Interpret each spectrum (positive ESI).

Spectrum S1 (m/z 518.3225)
459.250 (100, C21H41NaO7P+ (loss of C3H9N)), 146.982 (99, C2H5NaO4P+), 313.275 (72, C19H37O3+), 518.323 (21, precursor), 335.257 (4), 104.107 (2), 257.248 (2), 239.238 (1), 184.074 (1)
Call: A weak lead: LPC 16:0, C24H50NO7P, [M+Na]+. tR 7.2 min.

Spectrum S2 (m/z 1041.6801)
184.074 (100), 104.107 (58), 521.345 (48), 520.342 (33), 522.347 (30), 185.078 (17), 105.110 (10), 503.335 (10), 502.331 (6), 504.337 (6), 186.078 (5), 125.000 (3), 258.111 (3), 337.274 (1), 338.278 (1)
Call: Tentative composition C52H101N2O14P2+. The selected precursor is its M+2 isotope peak. tR 6.9 min.

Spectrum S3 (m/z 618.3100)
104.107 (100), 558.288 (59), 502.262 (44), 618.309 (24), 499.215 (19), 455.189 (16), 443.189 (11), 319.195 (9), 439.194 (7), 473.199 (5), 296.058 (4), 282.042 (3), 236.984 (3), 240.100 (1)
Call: Losses from the precursor: C2H4O2 to 558.288. Small ions: 104.107 C5H14NO+. Formula candidates: C33H48NO8S+, score 0.09. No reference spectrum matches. tR 6.9 min.

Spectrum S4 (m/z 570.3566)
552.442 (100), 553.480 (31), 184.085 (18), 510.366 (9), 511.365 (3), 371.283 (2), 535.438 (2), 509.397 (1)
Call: Ion formula C30H53NO7P+; adduct and structure open. This scan alone may not settle the call. Much of the strong signal is not assigned to this ion. tR 7.3 min.

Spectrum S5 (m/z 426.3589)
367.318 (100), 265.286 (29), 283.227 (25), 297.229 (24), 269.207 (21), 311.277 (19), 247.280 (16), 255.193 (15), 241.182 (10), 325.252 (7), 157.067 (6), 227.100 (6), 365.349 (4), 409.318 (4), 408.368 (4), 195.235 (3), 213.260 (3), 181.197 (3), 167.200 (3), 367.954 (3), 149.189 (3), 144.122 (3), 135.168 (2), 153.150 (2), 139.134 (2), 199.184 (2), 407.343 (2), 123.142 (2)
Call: Ion formula C25H48NO4+; adduct and structure open. This scan alone may not settle the call. tR 7.5 min.

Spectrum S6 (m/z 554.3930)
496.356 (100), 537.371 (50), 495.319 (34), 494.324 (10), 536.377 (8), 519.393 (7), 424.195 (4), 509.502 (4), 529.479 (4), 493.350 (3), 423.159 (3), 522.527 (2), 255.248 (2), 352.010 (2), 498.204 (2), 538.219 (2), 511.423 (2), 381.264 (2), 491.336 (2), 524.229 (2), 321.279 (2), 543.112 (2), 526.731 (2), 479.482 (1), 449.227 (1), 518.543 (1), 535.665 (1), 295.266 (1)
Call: Tentative composition C26H57N3O7P+. This scan alone may not settle the call. tR 7.7 min.

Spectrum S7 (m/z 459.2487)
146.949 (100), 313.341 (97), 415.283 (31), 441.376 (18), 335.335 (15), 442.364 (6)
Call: Tentative composition C21H41NaO7P+. This scan alone may not settle the call. tR 7.7 min.

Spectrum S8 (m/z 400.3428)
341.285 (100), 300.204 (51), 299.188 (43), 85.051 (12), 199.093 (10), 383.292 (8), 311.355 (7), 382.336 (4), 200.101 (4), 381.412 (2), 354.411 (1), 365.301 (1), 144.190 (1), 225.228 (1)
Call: Tentative composition C23H46NO4+. Much of the strong signal is not assigned to this ion. tR 7.3 min.

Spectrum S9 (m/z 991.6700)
496.452 (100, C34H58NO+), 599.528 (34), 497.198 (25), 478.490 (21), 510.445 (9), 600.434 (8, C29H62NO11+), 479.456 (4), 598.885 (2), 511.422 (1), 932.795 (1)
Call: Ion formula C48H101N2O14P2+; adduct and structure open. This scan alone may not settle the call. tR 7.5 min.

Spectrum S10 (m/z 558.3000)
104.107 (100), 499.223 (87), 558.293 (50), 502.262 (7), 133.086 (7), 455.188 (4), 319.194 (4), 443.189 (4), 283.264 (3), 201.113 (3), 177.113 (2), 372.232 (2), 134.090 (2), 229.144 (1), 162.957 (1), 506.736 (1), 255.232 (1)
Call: Small ions: 133.086 C6H13O3+, 104.107 C5H14NO+. No formula scored well. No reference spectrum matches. tR 7.0 min.

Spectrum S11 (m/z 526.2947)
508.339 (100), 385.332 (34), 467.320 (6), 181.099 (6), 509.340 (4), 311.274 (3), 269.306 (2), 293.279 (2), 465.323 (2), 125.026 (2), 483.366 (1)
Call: Ion formula C27H45NO7P+; adduct and structure open. This scan alone may not settle the call. tR 6.7 min.

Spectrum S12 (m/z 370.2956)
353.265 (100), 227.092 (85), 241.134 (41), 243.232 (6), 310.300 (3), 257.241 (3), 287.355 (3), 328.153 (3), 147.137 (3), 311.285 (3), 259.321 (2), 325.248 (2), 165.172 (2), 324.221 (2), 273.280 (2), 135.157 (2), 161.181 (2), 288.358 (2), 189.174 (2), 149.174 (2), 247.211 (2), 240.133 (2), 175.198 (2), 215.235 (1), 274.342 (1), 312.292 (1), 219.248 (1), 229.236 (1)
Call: Tentative composition C21H40NO4+. This scan alone may not settle the call. Much of the strong signal is not assigned to this ion. tR 7.2 min.

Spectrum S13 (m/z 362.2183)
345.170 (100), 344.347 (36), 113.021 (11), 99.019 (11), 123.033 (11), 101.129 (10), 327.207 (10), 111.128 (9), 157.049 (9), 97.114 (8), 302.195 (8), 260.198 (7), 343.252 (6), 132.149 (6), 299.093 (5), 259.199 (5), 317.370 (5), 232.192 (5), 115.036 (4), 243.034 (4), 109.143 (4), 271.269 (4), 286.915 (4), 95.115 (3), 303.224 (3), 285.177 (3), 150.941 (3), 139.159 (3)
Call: Ion formula C17H32NO7+; adduct and structure open. This scan alone may not settle the call. Much of the strong signal is not assigned to this ion. tR 7.1 min.

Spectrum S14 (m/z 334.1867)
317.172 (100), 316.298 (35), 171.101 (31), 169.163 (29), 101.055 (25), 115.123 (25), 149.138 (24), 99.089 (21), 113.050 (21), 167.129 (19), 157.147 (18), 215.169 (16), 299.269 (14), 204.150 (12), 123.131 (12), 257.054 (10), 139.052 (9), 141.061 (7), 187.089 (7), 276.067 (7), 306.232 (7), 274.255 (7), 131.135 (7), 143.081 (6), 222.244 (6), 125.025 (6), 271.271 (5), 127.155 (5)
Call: Ion formula C15H28NO7+; adduct and structure open. This scan alone may not settle the call. tR 7.0 min.

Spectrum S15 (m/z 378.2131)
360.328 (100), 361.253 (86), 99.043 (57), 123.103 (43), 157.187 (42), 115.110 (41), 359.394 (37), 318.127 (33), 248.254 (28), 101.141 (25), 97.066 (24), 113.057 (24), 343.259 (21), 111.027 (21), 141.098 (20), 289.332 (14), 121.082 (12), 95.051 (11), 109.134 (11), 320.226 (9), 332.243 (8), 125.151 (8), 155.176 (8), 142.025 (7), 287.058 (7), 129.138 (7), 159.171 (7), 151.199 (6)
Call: Tentative composition C17H32NO8+. This scan alone may not settle the call. Much of the strong signal is not assigned to this ion. tR 7.0 min.

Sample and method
Mass spectrometer: LTQ Velos ETD
Run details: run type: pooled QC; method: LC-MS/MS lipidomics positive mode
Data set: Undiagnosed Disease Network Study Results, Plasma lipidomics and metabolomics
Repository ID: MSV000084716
